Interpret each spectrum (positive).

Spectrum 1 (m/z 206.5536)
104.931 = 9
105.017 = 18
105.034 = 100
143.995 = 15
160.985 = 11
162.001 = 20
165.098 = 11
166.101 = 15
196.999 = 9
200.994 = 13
Formula: undetermined. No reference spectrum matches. RT = 10.0 min

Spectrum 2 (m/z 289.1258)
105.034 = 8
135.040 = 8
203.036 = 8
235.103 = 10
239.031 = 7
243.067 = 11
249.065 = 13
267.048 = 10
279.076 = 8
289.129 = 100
Best ion formula, uncertain: C14H17N4O3+. This scan alone may not settle the call. RT = 2.2 min

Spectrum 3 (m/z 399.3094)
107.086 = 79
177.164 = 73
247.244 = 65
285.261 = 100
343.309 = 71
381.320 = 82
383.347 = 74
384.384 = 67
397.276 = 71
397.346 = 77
Fragments with one fitting formula: 107.086 C8H11+. Formula: undetermined. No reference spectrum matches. RT = 9.1 min

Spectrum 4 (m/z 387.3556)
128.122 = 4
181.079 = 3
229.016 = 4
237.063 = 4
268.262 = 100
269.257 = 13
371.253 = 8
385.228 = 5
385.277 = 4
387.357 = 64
Tentatively CCCCCCCCCCCCCC(=O)NCCC[N+](C)(C)CC(O)CO or a related isomer (C22H47N2O3, [M]+). This scan alone may not settle the call. RT = 5.1 min.
Ranked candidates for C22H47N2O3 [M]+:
- CCCCCCCCCCCCCC(=O)NCCC[N+](C)(C)CC(O)CO: 0.65
- not listed: 0.35
Annotated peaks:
- 268.262 C17H34NO+
- 269.257 C16H33N2O+
- 387.357 C22H47N2O3+ (precursor)

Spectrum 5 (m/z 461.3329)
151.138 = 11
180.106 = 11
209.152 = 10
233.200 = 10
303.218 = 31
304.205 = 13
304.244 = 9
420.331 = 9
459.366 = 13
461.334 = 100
Formula: undetermined. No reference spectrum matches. RT = 8.7 min

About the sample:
Sample origin: Homo sapiens
MS platform: maXis
Run details: extract: 80% methanol; method: reverse phase C18, positive ESI, maXis II; clinical group: deceased; material: skin swab; treatment: decomposition of donor body outdoors
Dataset: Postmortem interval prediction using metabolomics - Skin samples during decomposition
